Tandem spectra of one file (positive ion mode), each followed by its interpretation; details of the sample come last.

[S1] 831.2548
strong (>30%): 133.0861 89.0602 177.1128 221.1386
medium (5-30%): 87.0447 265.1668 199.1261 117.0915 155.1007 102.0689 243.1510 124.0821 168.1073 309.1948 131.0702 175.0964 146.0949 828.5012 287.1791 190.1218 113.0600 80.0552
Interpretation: Small ions: 131.0702 C6H11O3+, 117.0915 C6H13O2+, 113.0600 C6H9O2+, 89.0602 C4H9O2+, 87.0447 C4H7O2+. Retention time: 261 s.

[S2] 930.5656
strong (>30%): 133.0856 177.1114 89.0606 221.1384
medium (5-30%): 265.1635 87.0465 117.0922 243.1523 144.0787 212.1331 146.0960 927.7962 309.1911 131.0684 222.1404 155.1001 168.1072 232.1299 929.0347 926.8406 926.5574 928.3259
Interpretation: Small ions: 146.0960 C10H12N+. Retention time: 265 s.

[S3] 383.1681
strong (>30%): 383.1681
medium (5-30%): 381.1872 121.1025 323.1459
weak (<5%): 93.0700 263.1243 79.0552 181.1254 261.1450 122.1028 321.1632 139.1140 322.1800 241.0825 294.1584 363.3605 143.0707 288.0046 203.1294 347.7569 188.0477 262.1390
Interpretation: Tentative composition C17H28NaO8+. A better scan would help confirm this. Retention time: 276 s.

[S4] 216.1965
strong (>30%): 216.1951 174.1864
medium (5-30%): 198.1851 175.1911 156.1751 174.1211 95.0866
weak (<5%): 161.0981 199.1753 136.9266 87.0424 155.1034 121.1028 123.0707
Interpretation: Ion formula C12H26NO2+; adduct and structure open. A better scan would help confirm this. Retention time: 268 s.

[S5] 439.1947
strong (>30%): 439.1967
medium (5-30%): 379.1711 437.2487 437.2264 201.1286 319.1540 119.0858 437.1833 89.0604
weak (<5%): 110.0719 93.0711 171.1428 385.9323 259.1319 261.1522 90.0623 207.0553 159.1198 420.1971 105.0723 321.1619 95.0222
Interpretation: Neutral losses: C2H4O2 to 379.1711, C6H12O6 to 259.1319. Small ions: 119.0858 C9H11+, 89.0604 C4H9O2+. Retention time: 271 s.

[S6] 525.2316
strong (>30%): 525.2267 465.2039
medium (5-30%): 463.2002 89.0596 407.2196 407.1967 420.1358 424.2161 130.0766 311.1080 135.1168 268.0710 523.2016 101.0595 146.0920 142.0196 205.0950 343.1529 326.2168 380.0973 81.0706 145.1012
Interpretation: Tentative composition C24H38NaO11+. A better scan would help confirm this. Retention time: 274 s.

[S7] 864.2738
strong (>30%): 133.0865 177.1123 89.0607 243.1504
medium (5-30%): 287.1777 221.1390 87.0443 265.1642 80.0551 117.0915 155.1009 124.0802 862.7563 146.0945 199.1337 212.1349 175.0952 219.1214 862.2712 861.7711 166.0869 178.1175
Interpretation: Small ions: 166.0869 C9H12NO2+, 117.0915 C6H13O2+, 87.0443 C4H7O2+. Retention time: 263 s.

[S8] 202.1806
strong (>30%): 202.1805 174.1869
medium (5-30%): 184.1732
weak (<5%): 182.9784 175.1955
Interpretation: Tentative composition C11H24NO2+. A better scan would help confirm this. Retention time: 261 s.

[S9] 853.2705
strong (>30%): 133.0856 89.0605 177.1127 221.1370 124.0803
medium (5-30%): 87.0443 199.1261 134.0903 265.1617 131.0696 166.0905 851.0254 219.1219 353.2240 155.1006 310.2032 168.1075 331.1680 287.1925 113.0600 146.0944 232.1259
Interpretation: Small ions: 113.0600 C6H9O2+, 89.0605 C4H9O2+, 87.0443 C4H7O2+. Retention time: 263 s.

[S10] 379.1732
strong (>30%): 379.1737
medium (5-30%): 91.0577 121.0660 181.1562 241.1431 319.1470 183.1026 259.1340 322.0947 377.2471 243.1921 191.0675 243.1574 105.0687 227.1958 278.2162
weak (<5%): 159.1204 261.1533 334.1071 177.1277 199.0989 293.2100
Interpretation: Ion formula C18H28NaO7+; adduct and structure open. A better scan would help confirm this. Retention time: 272 s.

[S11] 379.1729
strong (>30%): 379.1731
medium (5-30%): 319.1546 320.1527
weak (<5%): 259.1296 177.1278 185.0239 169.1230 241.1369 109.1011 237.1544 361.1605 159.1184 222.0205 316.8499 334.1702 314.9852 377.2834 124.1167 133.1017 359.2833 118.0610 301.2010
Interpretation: Tentative composition C18H28NaO7+. Retention time: 271 s.

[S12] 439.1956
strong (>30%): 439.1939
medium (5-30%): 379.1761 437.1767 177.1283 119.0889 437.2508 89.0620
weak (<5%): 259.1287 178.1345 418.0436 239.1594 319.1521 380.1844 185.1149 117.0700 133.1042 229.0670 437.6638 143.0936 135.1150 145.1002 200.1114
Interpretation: Ion formula C20H32NaO9+; adduct and structure open. A better scan would help confirm this. Retention time: 271 s.

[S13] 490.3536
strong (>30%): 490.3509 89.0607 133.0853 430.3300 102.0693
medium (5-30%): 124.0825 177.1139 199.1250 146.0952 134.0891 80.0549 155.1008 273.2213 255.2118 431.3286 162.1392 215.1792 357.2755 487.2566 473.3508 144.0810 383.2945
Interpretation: Tentative composition C29H48NO5+. Retention time: 266 s.

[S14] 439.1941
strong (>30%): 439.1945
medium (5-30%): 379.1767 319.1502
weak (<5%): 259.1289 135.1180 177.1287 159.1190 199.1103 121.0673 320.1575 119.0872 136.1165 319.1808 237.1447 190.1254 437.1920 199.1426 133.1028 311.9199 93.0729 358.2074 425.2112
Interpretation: Tentative composition C20H32NaO9+. (p = 0.85). Retention time: 272 s.
Peaks:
- m/z 199.1103 C14H15O+
- m/z 237.1447 C12H22NaO3+
- m/z 259.1289 C14H20NaO3+
- m/z 319.1502 C16H24NaO5+
- m/z 320.1575 C16H25NaO5+•
- m/z 379.1767 C20H27O7+ (loss of H5NaO2)
- m/z 439.1945 C20H32NaO9+ precursor

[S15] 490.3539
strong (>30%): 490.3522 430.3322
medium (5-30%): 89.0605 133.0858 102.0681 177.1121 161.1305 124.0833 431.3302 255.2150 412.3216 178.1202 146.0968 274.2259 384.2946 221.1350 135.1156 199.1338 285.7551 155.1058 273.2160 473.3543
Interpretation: Tentative composition C29H48NO5+. Class: Steroids and steroid derivatives. (p = 0.80). Retention time: 267 s.
Peaks:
- m/z 135.1156 C10H15+
- m/z 146.0968 C10H12N+
- m/z 155.1058 C9H15O2+
- m/z 412.3216 C27H42NO2+ (loss of C2H6O3)
- m/z 430.3322 C27H44NO3+ (loss of C2H4O2)
- m/z 490.3522 C29H48NO5+ precursor

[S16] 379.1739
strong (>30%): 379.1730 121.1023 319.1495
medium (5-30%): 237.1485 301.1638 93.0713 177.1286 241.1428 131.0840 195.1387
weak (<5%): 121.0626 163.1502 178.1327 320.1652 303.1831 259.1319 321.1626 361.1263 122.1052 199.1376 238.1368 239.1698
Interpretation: Tentative composition C20H27O7+. A better scan would help confirm this. Retention time: 275 s.

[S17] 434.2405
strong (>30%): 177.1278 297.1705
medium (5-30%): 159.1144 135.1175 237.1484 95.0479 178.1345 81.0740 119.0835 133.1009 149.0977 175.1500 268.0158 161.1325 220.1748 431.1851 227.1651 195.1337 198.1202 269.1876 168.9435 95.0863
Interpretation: Ion formula C20H36NO9+; adduct and structure open. A better scan would help confirm this. (p = 0.94). Retention time: 272 s.
Peaks:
- m/z 95.0863 C7H11+
- m/z 135.1175 C10H15+
- m/z 161.1325 C12H17+
- m/z 177.1278 C12H17O+
- m/z 178.1345 C12H18O+•
- m/z 227.1651 C13H23O3+
- m/z 237.1484 C14H21O3+
- m/z 297.1705 C16H25O5+

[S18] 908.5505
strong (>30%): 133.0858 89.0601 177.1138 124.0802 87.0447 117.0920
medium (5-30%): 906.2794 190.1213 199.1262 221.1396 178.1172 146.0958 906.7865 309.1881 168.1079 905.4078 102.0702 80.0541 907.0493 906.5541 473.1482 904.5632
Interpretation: Small ions: 146.0958 C10H12N+, 89.0601 C4H9O2+, 87.0447 C4H7O2+. Retention time: 265 s.

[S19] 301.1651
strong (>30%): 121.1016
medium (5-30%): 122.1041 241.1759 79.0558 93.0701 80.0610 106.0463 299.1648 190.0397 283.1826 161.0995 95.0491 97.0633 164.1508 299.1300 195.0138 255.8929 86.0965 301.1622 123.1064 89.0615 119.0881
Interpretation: Tentative composition C15H25O6+. (p = 0.84). Retention time: 275 s.
Peaks:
- m/z 93.0701 C7H9+
- m/z 95.0491 C6H7O+
- m/z 121.1016 C9H13+
- m/z 301.1622 C15H25O6+ precursor

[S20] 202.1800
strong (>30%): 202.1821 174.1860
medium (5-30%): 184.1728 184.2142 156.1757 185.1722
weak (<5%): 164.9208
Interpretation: Tentative formulas, best first: C11H24NO2+ (score 0.81, explains 38%). The first would be C11H23NO2 as [M+H]+. Neutral losses: CO to 174.1860. Small ions: 174.1860 C10H24NO+. Retention time: 262 s.

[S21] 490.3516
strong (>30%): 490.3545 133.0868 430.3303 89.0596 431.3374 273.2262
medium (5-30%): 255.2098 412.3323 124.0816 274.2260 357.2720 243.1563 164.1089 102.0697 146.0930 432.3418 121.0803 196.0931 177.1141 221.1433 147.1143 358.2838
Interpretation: Ion formula C29H48NO5+; adduct and structure open. A better scan would help confirm this. Retention time: 266 s.

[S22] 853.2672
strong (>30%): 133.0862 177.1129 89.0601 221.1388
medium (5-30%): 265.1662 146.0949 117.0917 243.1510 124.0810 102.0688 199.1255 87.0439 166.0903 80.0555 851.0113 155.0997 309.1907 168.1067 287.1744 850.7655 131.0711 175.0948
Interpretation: Small ions: 117.0917 C6H13O2+, 89.0601 C4H9O2+, 87.0439 C4H7O2+. Retention time: 262 s.

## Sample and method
Organism or sample type: Homo sapiens
Mass spectrometer: maXis impact HD
Preparation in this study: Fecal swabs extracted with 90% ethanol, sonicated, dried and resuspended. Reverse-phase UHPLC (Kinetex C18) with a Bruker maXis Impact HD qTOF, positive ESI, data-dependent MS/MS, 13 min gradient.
Material: stool (fecal swab)
Extract: 90% ethanol-water
Method: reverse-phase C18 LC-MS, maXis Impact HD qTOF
Data set: American Gut Phase 1 - Metabolomics
Keywords: human, stool, fecal, metabolome
Repository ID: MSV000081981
